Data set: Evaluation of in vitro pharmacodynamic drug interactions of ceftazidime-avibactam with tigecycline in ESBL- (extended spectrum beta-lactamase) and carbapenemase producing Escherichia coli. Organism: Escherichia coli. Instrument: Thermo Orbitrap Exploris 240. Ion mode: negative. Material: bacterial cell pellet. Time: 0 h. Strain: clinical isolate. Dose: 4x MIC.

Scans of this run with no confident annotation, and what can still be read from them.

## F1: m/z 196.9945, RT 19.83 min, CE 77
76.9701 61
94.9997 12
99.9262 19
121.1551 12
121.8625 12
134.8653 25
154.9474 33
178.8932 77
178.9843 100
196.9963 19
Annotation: Likely inorganic or metal-containing ion. The spectrum may be mixed.

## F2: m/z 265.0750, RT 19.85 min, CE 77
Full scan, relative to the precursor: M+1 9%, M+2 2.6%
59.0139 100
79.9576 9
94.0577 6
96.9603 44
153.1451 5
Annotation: Composition C10H17O6S-; not identified further. This scan alone may not settle the call.
Peaks: m/z 59.0139 C2H3O2-; m/z 96.9603 HO4S- loss of C10H16O2

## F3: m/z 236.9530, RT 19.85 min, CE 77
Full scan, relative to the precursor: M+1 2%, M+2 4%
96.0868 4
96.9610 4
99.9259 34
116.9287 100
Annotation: Likely iron adduct ion: FeC5H9O5S-.
